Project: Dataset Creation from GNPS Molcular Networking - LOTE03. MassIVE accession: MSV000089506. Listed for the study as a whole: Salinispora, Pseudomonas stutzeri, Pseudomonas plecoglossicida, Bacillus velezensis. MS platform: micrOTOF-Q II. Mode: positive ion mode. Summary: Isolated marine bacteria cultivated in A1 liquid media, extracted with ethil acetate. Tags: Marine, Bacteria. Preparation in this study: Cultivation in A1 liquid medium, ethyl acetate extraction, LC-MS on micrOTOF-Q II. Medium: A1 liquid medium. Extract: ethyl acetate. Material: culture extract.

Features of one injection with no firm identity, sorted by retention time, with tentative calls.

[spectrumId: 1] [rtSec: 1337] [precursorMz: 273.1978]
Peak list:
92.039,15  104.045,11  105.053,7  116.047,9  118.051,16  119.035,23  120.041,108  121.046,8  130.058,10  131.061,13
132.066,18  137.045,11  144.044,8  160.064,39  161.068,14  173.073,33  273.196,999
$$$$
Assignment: Composition C17H25N2O+; not identified further.

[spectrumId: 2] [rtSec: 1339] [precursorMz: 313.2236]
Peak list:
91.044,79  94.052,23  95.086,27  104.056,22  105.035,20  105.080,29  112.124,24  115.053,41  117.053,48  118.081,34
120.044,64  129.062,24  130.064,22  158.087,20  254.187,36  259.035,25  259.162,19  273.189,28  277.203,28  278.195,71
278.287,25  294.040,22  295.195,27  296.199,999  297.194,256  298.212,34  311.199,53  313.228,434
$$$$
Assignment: Losses from the precursor: NH3 to 296.199. Candidate ion formulas, none certain: C15H29N4O3+, score 0.77. The first would be C15H28N4O3 as [M+H]+. If C15H29N4O3+: fragments: 297.194 C14H25N4O3+, 296.199 C15H26N3O3+, 120.044 C7H6NO+, 115.053 C9H7+. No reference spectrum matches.

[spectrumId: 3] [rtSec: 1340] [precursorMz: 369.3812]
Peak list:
95.075,5  109.093,6  324.325,469 [C21H42NO+ loss of C2H7N]  325.327,89  333.267,6  353.156,12  367.302,12  369.383,999 [C23H49N2O+ precursor]
$$$$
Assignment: Likely Stearamidopropyl dimethylamine, CCCCCCCCCCCCCCCCCC(=O)NCCCN(C)C or a close isomer (C23H48N2O, [M+H]+). Estimated probability 0.80.
Ranked candidates for C23H48N2O [M+H]+: Stearamidopropyl dimethylamine, CCCCCCCCCCCCCCCCCC(=O)NCCCN(C)C (80%); none of these (20%)

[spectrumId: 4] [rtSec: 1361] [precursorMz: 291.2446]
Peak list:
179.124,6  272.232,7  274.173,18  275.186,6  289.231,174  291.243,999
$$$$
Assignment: Candidate ion formulas, none certain: C18H31N2O+, score 0.33. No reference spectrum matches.

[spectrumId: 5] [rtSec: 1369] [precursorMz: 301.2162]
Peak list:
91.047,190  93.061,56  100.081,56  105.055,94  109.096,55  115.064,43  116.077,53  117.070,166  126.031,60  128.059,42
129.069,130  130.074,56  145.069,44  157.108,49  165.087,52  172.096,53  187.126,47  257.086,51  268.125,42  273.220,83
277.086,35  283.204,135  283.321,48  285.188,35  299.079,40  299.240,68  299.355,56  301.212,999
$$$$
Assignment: Losses from the precursor: H2O to 283.204, CO to 273.220. No confident formula. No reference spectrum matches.

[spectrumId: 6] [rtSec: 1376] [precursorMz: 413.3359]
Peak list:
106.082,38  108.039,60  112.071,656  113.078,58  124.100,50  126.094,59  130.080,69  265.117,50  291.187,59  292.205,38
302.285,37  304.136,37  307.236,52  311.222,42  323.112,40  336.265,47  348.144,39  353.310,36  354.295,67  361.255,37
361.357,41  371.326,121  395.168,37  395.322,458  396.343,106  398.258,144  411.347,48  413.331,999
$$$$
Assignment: Losses from the precursor: H2O to 395.322, C2H2O to 371.326. No confident formula. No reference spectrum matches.

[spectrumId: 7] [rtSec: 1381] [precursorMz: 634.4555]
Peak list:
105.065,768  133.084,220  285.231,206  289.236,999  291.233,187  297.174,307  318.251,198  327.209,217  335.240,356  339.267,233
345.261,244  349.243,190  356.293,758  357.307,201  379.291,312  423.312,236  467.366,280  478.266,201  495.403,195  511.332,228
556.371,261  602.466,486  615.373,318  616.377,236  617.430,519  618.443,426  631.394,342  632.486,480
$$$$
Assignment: Losses from the precursor: NH3 to 617.430. No confident formula. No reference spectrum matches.

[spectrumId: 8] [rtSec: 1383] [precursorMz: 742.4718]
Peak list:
97.022,26  99.075,43  121.097,13  145.059,12  145.097,15  283.239,18  289.228,11  293.215,10  309.242,16  325.115,20
353.221,12  365.324,120 [C27H41+]  366.314,31  383.331,999 [C27H43O+]  384.332,290  385.339,36  401.324,19  505.235,10  740.471,12  740.606,13
$$$$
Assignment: Likely formula C39H64O12 ([M+NH4]+, ion C39H68NO12+). Class: Steroids and steroid derivatives. Estimated probability 0.83.
Ranked candidates for C39H64O12 [M+NH4]+: 1-Hydroxyvitamin D3 cellobioside, C=C1C(=CC=C2CCCC3(C)C2CCC3C(C)CCCC(C)C)CC(OC2OC(CO)C(OC3OC(CO)C(O)C(O)C3O)C(O)C2O)CC1O (24%); none of these (76%)

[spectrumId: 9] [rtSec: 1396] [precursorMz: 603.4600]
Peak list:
279.131,11  291.246,202 [C18H31N2O+]  292.245,52  311.214,14  312.122,13  313.224,999  314.103,12  314.229,216  316.211,13  354.250,161 [C20H33N3NaO+]
355.249,20  589.397,10  601.355,10
$$$$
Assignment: Tentative composition C36H60N4NaO2+. Estimated probability 0.63.

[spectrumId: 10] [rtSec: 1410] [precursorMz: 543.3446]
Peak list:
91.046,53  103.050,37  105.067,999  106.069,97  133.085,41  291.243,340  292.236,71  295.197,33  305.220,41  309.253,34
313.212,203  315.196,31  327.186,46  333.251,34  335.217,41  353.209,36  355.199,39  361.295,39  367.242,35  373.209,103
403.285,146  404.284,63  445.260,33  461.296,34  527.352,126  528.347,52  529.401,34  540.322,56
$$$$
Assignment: Candidate ion formulas, none certain: C31H47N2O6+, score 0.09. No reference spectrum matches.

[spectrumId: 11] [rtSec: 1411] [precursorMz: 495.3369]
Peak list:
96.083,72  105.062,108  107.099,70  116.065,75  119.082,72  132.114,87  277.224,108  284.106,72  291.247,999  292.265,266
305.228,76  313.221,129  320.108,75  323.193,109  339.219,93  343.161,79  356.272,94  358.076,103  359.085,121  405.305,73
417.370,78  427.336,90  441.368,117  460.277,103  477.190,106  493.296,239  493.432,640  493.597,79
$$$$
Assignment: Low-mass fragments fit 132.114 C5H14N3O+, 96.083 C6H10N+. No confident formula. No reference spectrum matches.

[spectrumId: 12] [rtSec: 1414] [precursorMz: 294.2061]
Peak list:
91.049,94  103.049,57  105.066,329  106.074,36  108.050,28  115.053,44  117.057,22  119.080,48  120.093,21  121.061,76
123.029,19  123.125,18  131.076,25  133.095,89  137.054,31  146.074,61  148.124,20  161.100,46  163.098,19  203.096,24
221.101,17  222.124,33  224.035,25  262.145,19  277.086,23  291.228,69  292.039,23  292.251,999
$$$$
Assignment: Tentative composition C17H28NO3+. A better scan would help confirm this. Much of the strong signal is not assigned to this ion.

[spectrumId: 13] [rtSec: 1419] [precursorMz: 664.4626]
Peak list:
105.064,55  277.202,90 [C14H29O5+]  279.230,36 [C18H31O2+]  291.244,145  292.245,42  303.245,32  309.172,57  313.219,65 [C21H29O2+]  321.232,112  335.195,40
357.300,79 [C21H41O4+]  369.344,49  371.232,37  373.271,40  375.268,108  376.200,58 [C17H30NO8+]  379.223,45  471.336,33 [C26H47O7+ loss of C8H19NO4]  486.385,36 [C27H52NO6+ loss of C7H14O5]  488.353,310 [C26H50NO7+ loss of C8H16O4]
489.366,78  515.347,44 [C24H51O11+ loss of C10H15N]  535.304,132  647.437,522 [C34H63O11+ loss of NH3]  648.437,211 [C33H62NO11+ loss of CH4]  649.424,86  662.481,35  664.462,999 [C34H66NO11+ precursor]
$$$$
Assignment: Composition C34H66NO11+; not identified further. A better scan would help confirm this. Estimated probability 0.91.

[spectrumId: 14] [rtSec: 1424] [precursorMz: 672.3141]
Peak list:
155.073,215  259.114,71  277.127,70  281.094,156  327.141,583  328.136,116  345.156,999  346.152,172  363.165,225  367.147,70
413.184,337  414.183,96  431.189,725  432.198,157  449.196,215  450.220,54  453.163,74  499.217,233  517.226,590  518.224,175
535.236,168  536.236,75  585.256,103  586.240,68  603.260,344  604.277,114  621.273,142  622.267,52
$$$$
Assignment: Candidate ion formulas, none certain: C32H51NO12P+, score 0.17. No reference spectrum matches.

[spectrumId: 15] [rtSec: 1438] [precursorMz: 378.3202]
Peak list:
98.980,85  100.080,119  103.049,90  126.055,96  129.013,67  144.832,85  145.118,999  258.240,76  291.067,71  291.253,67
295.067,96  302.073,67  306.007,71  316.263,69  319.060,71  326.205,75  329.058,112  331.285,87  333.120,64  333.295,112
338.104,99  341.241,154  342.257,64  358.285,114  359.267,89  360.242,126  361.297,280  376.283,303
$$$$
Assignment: Losses from the precursor: CH3NO to 333.295. No confident formula. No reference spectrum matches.

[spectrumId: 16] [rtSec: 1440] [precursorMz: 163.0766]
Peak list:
91.046,173  104.048,173  104.929,52  105.068,999 [C8H9+ loss of C2H2O2]  106.082,298  120.053,47  121.042,199  158.200,84
$$$$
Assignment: Tentatively Safrole, C=CCc1ccc2c(c1)OCO2 (C10H10O2, [M+H]+). Estimated probability 0.52.

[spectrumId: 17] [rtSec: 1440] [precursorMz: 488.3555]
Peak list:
105.072,72  107.080,62  109.062,42  271.151,41 [C14H23O5+]  277.214,381  278.218,68  291.238,169  321.240,97  323.204,95 [C15H31O7+ loss of C11H19N]  329.249,53
351.101,51  359.208,999 [C18H31O7+ loss of C8H19N]  360.216,214  373.252,118  387.333,42  405.205,54  430.290,48  437.792,44  443.312,42  455.333,43
456.362,45  469.350,71  470.372,86  471.324,563  471.478,51  472.337,184  473.344,50  486.372,45
$$$$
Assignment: Tentatively CC(C)(C)CC(C)(C)c1ccc(OCCOCCOCCOCCOCCOCCO)cc1 (C26H46O7, [M+NH4]+). Estimated probability 0.68.
Ranked candidates for C26H46O7 [M+NH4]+: CC(C)(C)CC(C)(C)c1ccc(OCCOCCOCCOCCOCCOCCO)cc1 (68%); none of these (32%)

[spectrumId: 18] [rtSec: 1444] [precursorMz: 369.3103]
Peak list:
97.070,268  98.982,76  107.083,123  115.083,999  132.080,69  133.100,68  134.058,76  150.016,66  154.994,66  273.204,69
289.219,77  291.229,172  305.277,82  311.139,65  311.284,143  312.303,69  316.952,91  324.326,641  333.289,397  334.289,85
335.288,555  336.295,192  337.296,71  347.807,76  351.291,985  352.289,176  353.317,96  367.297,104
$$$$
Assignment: Losses from the precursor: 2 H2O to 333.289. No confident formula. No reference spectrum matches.

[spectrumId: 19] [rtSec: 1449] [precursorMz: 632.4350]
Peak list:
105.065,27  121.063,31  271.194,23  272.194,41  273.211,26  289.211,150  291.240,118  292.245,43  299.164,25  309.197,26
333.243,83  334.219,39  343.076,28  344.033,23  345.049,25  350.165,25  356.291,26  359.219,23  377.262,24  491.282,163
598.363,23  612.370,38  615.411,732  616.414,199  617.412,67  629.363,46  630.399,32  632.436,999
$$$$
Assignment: Losses from the precursor: NH3 to 615.411. Candidate ion formulas, none certain: C32H62N3O7S+, score 0.12. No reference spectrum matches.
